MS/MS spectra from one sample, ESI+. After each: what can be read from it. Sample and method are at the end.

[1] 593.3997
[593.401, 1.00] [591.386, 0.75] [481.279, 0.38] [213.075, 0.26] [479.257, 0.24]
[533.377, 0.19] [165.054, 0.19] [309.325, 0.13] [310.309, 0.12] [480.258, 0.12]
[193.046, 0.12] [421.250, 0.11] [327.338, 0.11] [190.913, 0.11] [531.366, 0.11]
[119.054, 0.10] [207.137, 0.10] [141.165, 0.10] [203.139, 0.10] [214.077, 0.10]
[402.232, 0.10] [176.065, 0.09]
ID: Tentative composition C32H58NaO8+. A better scan would help confirm this. Eluted at 10.1 min.

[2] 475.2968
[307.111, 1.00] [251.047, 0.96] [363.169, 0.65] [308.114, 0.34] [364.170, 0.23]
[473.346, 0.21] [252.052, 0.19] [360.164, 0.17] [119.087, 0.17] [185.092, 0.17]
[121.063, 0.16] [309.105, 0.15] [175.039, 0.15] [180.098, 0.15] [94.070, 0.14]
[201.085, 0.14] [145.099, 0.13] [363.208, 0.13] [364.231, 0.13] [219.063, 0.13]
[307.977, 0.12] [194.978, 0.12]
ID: Tentative composition C28H44O4P+. Eluted at 8.4 min.

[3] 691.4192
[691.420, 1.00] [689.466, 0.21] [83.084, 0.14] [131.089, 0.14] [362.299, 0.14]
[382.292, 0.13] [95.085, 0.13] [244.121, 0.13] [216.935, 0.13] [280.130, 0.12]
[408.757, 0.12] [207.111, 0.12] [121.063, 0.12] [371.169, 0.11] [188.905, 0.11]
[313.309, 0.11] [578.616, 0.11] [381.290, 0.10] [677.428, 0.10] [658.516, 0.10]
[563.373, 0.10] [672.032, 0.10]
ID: Tentative composition C40H60NaO8+. This ion alone may not settle the call. Eluted at 9.3 min.

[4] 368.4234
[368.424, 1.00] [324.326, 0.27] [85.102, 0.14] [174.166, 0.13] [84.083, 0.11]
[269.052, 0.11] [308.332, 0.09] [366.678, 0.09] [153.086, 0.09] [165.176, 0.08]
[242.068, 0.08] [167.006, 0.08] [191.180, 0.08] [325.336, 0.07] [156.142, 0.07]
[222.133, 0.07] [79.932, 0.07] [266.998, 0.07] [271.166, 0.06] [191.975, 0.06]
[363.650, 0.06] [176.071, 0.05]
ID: Tentative composition C25H54N+. A better scan would help confirm this. Eluted at 9.1 min.

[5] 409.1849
[188.069, 1.00](C11H10NO2+) [146.060, 0.49](C9H8NO+) [205.096, 0.19](C11H13N2O2+) [189.068, 0.17](C15H9+) [146.975, 0.14]
[156.995, 0.14] [129.101, 0.13](C6H13N2O+) [218.116, 0.13](C13H16NO2+) [248.087, 0.13] [101.071, 0.13](C4H9N2O+)
[177.046, 0.13] [137.081, 0.12] [128.105, 0.12] [233.128, 0.12](C13H17N2O2+) [142.071, 0.12]
[200.021, 0.12] [309.118, 0.12] [169.052, 0.12] [136.068, 0.11] [259.164, 0.11]
[298.100, 0.10] [389.081, 0.10]
ID: Likely formula C22H24N4O4 ([M+H]+, ion C22H25N4O4+). A better scan would help confirm this. (p = 0.75). Eluted at 2.4 min.

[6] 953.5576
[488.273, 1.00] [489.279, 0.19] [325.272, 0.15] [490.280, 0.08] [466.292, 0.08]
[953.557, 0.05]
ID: Probably LPE 17:1, C22H44NO7P, as [2M+Na]+. This ion alone may not settle the call. (p = 0.82). Eluted at 6.5 min.

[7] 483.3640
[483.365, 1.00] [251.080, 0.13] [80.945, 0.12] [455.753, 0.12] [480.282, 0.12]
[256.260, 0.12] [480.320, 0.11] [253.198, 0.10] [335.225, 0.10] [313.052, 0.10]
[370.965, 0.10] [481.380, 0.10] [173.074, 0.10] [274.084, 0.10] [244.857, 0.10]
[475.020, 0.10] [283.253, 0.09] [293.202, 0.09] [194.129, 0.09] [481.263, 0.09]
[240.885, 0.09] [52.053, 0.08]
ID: Tentative composition C26H52NaO6+. This ion alone may not settle the call. Some main peaks are unassigned, so the spectrum may be mixed. Eluted at 9.7 min.

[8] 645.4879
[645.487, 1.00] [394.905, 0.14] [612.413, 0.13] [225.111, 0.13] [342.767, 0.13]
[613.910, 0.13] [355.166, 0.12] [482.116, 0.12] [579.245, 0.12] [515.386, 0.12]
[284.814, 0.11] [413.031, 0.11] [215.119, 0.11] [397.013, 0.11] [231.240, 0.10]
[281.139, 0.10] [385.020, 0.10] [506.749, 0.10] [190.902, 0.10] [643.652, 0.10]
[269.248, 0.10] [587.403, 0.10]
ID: Tentative composition C34H70NaO9+. This ion alone may not settle the call. Eluted at 10.0 min.

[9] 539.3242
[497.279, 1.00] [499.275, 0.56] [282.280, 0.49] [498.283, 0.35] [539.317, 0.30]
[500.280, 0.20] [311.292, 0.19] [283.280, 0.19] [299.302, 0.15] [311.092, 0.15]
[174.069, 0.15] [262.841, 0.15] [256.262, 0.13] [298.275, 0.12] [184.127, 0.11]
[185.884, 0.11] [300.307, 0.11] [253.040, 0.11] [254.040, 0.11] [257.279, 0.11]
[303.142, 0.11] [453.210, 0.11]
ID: Ion formula C31H49NaO4P+; adduct and structure open. This ion alone may not settle the call. Some main peaks are unassigned, so the spectrum may be mixed. Eluted at 10.4 min.

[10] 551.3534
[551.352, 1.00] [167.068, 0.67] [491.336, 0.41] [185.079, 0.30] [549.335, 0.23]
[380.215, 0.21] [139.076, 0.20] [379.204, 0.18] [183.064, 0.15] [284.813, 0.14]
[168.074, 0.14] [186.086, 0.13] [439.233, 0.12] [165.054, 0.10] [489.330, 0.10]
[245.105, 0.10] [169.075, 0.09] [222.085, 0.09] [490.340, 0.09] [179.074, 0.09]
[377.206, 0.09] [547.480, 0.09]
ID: Tentative composition C29H52NaO8+. A better scan would help confirm this. Eluted at 9.5 min.

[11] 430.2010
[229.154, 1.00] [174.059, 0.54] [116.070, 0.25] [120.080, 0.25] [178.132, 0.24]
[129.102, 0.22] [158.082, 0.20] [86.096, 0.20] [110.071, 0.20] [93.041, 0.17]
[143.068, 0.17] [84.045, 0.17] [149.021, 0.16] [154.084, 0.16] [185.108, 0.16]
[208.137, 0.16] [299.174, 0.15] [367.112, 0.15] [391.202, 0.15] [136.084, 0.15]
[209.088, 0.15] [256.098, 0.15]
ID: Low-mass fragments fit 120.080 C8H10N+, 116.070 C5H10NO2+, 86.096 C5H12N+, 84.045 C4H6NO+. Often a marker: 120.080 (phenylalanine immonium), 86.096 (leucine or isoleucine immonium), 84.045 (glutamate or glutamine fragment); isomers are possible. Formula: undetermined. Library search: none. Eluted at 4.4 min.

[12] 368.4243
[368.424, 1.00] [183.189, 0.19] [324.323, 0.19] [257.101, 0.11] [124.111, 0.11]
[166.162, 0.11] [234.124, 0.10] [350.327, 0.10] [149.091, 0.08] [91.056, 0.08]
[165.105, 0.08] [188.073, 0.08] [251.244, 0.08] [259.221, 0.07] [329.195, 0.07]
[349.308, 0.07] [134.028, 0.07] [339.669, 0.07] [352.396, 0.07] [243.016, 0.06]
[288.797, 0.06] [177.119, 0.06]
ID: Tentative composition C25H54N+. Eluted at 10.4 min.

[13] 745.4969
[745.496, 1.00](C38H75NaO10P+ precursor) [663.505, 0.24] [423.285, 0.20](C21H44O6P+) [106.967, 0.17] [686.445, 0.16]
[186.125, 0.16] [169.197, 0.15] [200.969, 0.15] [246.078, 0.15] [684.462, 0.15]
[687.490, 0.15] [319.206, 0.15](C23H27O+) [621.417, 0.14] [89.933, 0.14] [189.072, 0.14](C6H14NaO5+)
[357.148, 0.14] [546.919, 0.14] [216.926, 0.13] [305.196, 0.13](C15H29O6+) [371.318, 0.13]
[491.451, 0.13] [685.483, 0.13]
ID: Tentative composition C38H75NaO10P+. A better scan would help confirm this. (p = 0.76). Eluted at 9.9 min.

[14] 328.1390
[120.081, 1.00](C8H10N+) [110.070, 0.17] [166.088, 0.16] [103.054, 0.16](C8H7+) [131.051, 0.13]
[231.129, 0.12] [156.082, 0.10] [122.097, 0.09](C8H12N+) [84.094, 0.09] [105.070, 0.08](C8H9+)
[112.042, 0.08] [148.081, 0.08] [118.084, 0.08] [220.095, 0.08](C12H14NO3+) [112.082, 0.08]
[279.130, 0.08] [149.081, 0.08](C6H13O4+) [107.051, 0.07] [161.069, 0.07] [142.121, 0.07](C8H16NO+)
[158.098, 0.07] [244.099, 0.07]
ID: Tentative composition C15H22NO7+. Likely class: Carboxylic acids and derivatives. (p = 0.57). Eluted at 0.7 min.

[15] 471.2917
[244.129, 1.00](C10H18N3O4+) [147.077, 0.22](C5H11N2O3+) [84.082, 0.20] [129.104, 0.19] [227.100, 0.17]
[245.130, 0.14] [246.141, 0.13] [110.073, 0.11] [136.077, 0.11] [163.086, 0.10](C9H11N2O+)
[325.143, 0.09] [254.006, 0.09] [80.995, 0.09] [207.108, 0.08](C6H15N4O4+) [50.076, 0.08]
[181.106, 0.08](C7H17O5+) [133.105, 0.08] [145.869, 0.08] [162.946, 0.08] [208.108, 0.08](C10H14N3O2+)
[372.180, 0.08] [84.044, 0.08](C4H6NO+)
ID: Likely formula C21H38N6O6 ([M+H]+, ion C21H39N6O6+). A better scan would help confirm this. (p = 0.86). Eluted at 0.6 min.
Chance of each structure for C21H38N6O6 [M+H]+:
  CC(C)C(NC(=O)C(N)CCCCN)C(=O)N1CCCC1C(=O)NC(CCC(N)=O)C(=O)O (in silico): 14%
  none of these: 86%

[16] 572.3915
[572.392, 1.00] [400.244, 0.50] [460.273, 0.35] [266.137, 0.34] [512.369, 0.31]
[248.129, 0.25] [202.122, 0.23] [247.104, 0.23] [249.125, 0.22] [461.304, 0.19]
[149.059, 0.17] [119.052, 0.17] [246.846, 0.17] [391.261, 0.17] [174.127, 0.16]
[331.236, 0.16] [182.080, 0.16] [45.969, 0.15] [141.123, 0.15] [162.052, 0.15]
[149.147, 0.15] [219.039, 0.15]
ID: Neutral losses: C2H4O2 to 512.369. Low-mass fragments fit 174.127 C12H16N+. Formula: undetermined. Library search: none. Eluted at 9.9 min.

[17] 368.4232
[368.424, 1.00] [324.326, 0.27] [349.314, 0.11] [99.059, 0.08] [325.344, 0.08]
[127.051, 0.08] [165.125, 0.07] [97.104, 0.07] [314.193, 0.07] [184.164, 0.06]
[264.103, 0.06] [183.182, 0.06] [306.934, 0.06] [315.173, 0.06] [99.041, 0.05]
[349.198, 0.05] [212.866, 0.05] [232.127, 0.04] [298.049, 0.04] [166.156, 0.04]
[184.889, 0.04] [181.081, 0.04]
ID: Tentative composition C25H54N+. A better scan would help confirm this. Eluted at 9.9 min.

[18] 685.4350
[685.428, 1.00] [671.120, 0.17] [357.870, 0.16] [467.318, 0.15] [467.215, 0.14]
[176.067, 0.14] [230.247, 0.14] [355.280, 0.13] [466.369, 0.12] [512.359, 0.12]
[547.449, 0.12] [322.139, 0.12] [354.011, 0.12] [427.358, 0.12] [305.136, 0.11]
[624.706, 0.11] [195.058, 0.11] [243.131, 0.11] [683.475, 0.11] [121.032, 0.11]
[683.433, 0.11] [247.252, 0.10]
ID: Ion formula C42H63NaO4P+; adduct and structure open. This ion alone may not settle the call. Eluted at 8.9 min.

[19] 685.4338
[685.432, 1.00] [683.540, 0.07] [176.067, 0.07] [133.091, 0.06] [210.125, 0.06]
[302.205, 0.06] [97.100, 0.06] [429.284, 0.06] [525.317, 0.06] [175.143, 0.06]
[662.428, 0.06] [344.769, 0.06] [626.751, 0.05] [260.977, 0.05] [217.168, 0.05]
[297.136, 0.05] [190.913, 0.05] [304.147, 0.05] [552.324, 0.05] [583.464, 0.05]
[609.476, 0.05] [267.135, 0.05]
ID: Ion formula C42H63NaO4P+; adduct and structure open. This ion alone may not settle the call. Eluted at 9.5 min.

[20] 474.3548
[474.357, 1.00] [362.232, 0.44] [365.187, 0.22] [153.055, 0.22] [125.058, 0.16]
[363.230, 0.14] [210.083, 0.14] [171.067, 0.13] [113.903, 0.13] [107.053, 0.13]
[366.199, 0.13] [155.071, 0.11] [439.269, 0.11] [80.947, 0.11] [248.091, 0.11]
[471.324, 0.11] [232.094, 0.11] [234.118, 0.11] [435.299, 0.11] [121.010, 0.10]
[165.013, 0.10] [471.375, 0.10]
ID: Tentative composition C29H48NO4+. A better scan would help confirm this. Eluted at 9.8 min.

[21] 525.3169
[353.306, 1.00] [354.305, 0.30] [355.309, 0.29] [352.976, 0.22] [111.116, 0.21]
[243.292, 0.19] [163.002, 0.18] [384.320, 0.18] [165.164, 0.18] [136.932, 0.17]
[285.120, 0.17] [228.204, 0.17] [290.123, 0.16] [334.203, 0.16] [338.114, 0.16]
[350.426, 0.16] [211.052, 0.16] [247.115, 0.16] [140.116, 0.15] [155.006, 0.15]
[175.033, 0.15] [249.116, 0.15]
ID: Low-mass fragments fit 165.164 C12H21+, 111.116 C8H15+. Formula: undetermined. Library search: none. Eluted at 7.4 min.

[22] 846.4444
[437.194, 1.00](C26H29O6+) [415.208, 0.20](C24H31O6+) [135.079, 0.12](C9H11O+) [119.095, 0.11] [438.196, 0.10]
[437.243, 0.10](C31H33O2+) [165.016, 0.07] [283.943, 0.07] [281.176, 0.07] [461.659, 0.07]
[733.163, 0.07] [595.978, 0.06] [318.014, 0.06] [489.184, 0.06] [173.105, 0.06]
[295.115, 0.06](C15H19O6+) [138.900, 0.06] [366.047, 0.06](C15H12NO10+) [431.236, 0.06](C32H31O+) [568.751, 0.06]
[592.489, 0.06] [281.136, 0.05](C15H21O5+)
ID: Tentative composition C48H64NO12+. This ion alone may not settle the call. (p = 0.70). Eluted at 6.2 min.

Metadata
Organism listed for the study: Homo sapiens
MS platform: maXis
Preparation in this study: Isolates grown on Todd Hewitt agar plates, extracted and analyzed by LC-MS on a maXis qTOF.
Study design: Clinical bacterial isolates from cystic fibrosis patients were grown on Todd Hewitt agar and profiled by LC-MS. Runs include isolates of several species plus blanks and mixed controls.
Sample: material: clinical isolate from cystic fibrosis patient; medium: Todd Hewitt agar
Title: CF Strains Todd Hewitt Agar
Repository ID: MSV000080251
